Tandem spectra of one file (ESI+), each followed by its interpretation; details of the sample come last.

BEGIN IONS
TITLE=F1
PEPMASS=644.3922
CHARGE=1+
85.0283 18 C4H5O2+
89.0597 24
133.0858 45
165.0910 25 C10H13O2+
184.0735 74 C5H15NO4P+
193.1265 13
289.9131 13
339.2873 30
374.0587 13
380.0259 13
393.3006 32
503.3716 100 C31H51O5+
504.3939 14
END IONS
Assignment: Best ion formula, uncertain: C33H59NO9P+. Confidence 0.80. Retention time: 3.8 min. Energy setting: 30.

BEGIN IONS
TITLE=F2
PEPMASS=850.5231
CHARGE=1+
184.0732 100 C5H15NO4P+
850.5251 2 precursor
END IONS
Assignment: Best ion formula, uncertain: C46H77NO11P+. Confidence 0.82. Retention time: 3.8 min. Energy setting: 30.

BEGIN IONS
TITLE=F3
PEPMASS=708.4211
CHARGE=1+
86.0964 12 C5H12N+
87.9210 8
154.9952 9 C4H4NaO5+
184.0732 100
526.3590 11
527.3646 24 C33H52O3P+
651.3555 12
END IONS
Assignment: Best ion formula, uncertain: C36H64NNaO9P+. This ion alone may not settle the call. Confidence 0.70. Retention time: 3.8 min. Energy setting: 30.

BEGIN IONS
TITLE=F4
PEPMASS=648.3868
76.9924 2
86.0962 2
139.0764 2
157.8606 2
184.0731 100 C5H15NO4P+
507.3686 6 C30H51O6+
524.3742 2
END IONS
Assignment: Best ion formula, uncertain: C32H59NO10P+. Likely class: Glycerophospholipids. A better scan would help confirm this. Confidence 0.89. Retention time: 3.7 min. Energy setting: 30.

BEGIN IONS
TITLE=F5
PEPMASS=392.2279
71.0855 42 C5H11+
88.1123 88 C5H14N+
99.0443 56 C5H7O2+
109.1011 45 C8H13+
141.0679 45
149.0236 100 C8H5O3+
289.8011 35
END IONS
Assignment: Best ion formula, uncertain: C18H34NO8+. A better scan would help confirm this. Confidence 0.78. The spectrum may be mixed. Retention time: 3.8 min. Energy setting: 30.

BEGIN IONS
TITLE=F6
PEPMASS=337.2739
56.0428 69
57.0697 83 C4H9+
123.1167 98 C9H15+
139.0446 86
167.1420 100 C11H19O+
185.1655 76
END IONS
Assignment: Best ion formula, uncertain: C21H37O3+. A better scan would help confirm this. Confidence 0.78. The spectrum may be mixed. Retention time: 3.8 min. Energy setting: 30.

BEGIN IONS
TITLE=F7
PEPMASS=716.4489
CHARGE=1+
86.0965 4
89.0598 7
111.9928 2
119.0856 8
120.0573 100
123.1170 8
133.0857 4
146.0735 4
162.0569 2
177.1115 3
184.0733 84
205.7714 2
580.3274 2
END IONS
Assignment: Low-mass fragments fit 123.1170 C9H15+, 119.0856 C9H11+, 89.0598 C4H9O2+. No confident formula. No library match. The spectrum may be mixed. Retention time: 3.7 min. Energy setting: 30.

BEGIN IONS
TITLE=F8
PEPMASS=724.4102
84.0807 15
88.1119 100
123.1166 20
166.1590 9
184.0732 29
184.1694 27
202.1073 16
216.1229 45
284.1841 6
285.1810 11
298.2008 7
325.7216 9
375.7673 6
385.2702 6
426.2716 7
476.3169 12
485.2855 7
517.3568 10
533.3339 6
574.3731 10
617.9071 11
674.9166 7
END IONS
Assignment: Low-mass fragments fit 166.1590 C11H20N+, 123.1166 C9H15+, 88.1119 C5H14N+, 84.0807 C5H10N+. No confident formula. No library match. The spectrum may be mixed. Retention time: 3.8 min. Energy setting: 30.

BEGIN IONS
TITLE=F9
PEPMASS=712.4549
86.0966 3
184.0732 100 C5H15NO4P+
529.3526 2
712.4445 5
END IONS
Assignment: Probably PS O-32:5, C38H66NO9P, as [M+H]+. Confidence 0.71. Retention time: 3.8 min. Energy setting: 30.

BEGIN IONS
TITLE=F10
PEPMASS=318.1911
97.0646 100 C6H9O+
99.0440 83 C5H7O2+
101.0598 75 C5H9O2+
115.0749 51 C6H11O2+
123.0809 41 C8H11O+
157.0854 60 C8H13O3+
189.0707 38
END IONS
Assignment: Likely formula C15H24O6 ([M+NH4]+, ion C15H28NO6+). Confidence 0.87. Retention time: 3.8 min. Energy setting: 30.

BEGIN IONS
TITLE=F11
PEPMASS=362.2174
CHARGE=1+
97.0645 100 C6H9O+
99.0441 69 C5H7O2+
113.0598 85 C6H9O2+
123.1167 63 C9H15+
296.0241 49
END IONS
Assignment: Best ion formula, uncertain: C17H32NO7+. A better scan would help confirm this. Confidence 0.85. Retention time: 3.8 min. Energy setting: 30.
Ranked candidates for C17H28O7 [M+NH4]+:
0.25 [6-oxo-6-(2-prop-2-enoyloxyethoxy)hexyl] 6-hydroxyhexanoate, C=CC(=O)OCCOC(=O)CCCCCOC(=O)CCCCCO
0.75 none of these

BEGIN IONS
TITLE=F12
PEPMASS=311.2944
53.9806 40
62.0600 72
69.0697 71 C5H9+
77.9299 39
95.0855 52 C7H11+
109.1012 100 C8H13+
123.1171 98 C9H15+
137.1326 42 C10H17+
291.9677 40
END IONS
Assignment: Best ion formula, uncertain: C20H39O2+. Confidence 0.82. Retention time: 3.7 min. Energy setting: 30.

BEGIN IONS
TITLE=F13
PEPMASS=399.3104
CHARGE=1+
69.0700 21 C5H9+
83.0855 24 C6H11+
95.0856 19 C7H11+
97.0647 21 C6H9O+
117.0547 45 C5H9O3+
123.1177 20
284.3018 18
322.8605 17
339.2896 50 C21H39O3+ (C2H4O2 lost)
381.3080 24
399.3081 100 precursor
END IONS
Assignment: Best ion formula, uncertain: C23H43O5+. Retention time: 3.8 min. Energy setting: 30.

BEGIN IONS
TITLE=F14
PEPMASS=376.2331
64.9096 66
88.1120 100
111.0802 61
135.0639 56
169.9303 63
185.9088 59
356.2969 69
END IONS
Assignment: Best ion formula, uncertain: C18H34NO7+. A better scan would help confirm this. Some main peaks are unassigned, so the spectrum may be mixed. Retention time: 3.8 min. Energy setting: 30.

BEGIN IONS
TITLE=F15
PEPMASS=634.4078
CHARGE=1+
86.0964 3
184.0732 100 C5H15NO4P+
634.4045 5 precursor
END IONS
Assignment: A weak lead: PC 24:2;O, C32H60NO9P, [M+H]+. Confidence 0.85. Retention time: 3.8 min. Energy setting: 30.

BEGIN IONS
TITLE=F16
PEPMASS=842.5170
184.0732 100 C5H15NO4P+
185.0768 3
659.4295 3
END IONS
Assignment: Best ion formula, uncertain: C44H77NO12P+. Confidence 0.58. Retention time: 3.8 min. Energy setting: 30.
Ranked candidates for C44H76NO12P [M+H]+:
0.13 CCCCCC(O)C=CC1C(O)CC(O)C1CC=CCC(=O)OCC(COP(=O)([O-])OCC[N+](C)(C)C)OC(=O)CCCCCCCCc1oc(CCC)c(C)c1C
0.11 CCCCCC(O)C=CC1C(O)CC(O)C1CC=CCC(=O)OC(COC(=O)CCCCCCCCc1oc(CCC)c(C)c1C)COP(=O)([O-])OCC[N+](C)(C)C
0.76 none of these

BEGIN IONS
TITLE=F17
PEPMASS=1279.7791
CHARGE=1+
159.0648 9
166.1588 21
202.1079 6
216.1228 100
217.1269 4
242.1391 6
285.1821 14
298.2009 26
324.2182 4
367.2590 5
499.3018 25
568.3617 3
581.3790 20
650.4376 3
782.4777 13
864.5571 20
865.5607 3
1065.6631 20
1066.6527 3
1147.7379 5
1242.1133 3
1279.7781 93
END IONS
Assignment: Low-mass fragments fit 166.1588 C11H20N+, 159.0648 C7H11O4+. No confident formula. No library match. Retention time: 3.7 min. Energy setting: 30.

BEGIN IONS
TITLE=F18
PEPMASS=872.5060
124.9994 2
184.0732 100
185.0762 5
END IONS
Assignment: Best ion formula, uncertain: C46H76NNaO11P+. This ion alone may not settle the call. Confidence 0.81. The spectrum may be mixed. Retention time: 3.8 min. Energy setting: 30.

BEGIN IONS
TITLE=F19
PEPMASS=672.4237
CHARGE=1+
86.0962 3
89.0596 3
133.0862 2
184.0732 100 C5H15NO4P+
672.4146 4 precursor
END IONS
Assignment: Likely formula C35H62NO9P ([M+H]+, ion C35H63NO9P+). Likely class: Glycerophospholipids. Confidence 0.85. Retention time: 3.7 min. Energy setting: 30.

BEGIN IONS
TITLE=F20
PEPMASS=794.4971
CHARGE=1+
86.0965 3
124.9998 2
184.0732 100 C5H15NO4P+
794.5078 2
END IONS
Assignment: Probably PS 37:6, C43H72NO10P, as [M+H]+. Confidence 0.70. Retention time: 3.8 min. Energy setting: 30.

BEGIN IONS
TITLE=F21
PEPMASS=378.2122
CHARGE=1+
97.0647 100 C6H9O+
99.0438 64 C5H7O2+
112.1294 66
113.0608 62
123.0796 81 C8H11O+
142.0974 60
END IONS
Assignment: Likely formula C17H28O8 ([M+NH4]+, ion C17H32NO8+). A better scan would help confirm this. Confidence 0.86. Retention time: 3.7 min. Energy setting: 30.
Ranked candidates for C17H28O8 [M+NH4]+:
0.34 C(OCC(COCC1CO1)(COCC1CO1)COCC1CO1)C1CO1
0.05 CCC(=O)OCC(COC(=O)CC)(COC(=O)CC)COC(=O)CC
0.61 none of these

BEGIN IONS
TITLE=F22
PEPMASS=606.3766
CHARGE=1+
81.0696 6 C6H9+
124.0764 5 C7H10NO+
141.1810 5
184.0526 4
184.0732 100 C5H15NO4P+
327.2896 5 C20H39O3+
339.2887 22 C21H39O3+
381.2994 5 C23H41O4+
447.3476 7
465.3535 11
END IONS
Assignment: Best ion formula, uncertain: C30H57NO9P+. Confidence 0.83. Retention time: 3.7 min. Energy setting: 30.

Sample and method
Species: Caenorhabditis elegans
Acquired on: Thermo Orbitrap ID-X Tribrid
Genotype: wild type
Method: positive mode lipidomics, C18
Material: whole worms (day 1 adults)
Time: day 1 adult
Medium: NGM plates with OP50, 51 mM NaCl
Run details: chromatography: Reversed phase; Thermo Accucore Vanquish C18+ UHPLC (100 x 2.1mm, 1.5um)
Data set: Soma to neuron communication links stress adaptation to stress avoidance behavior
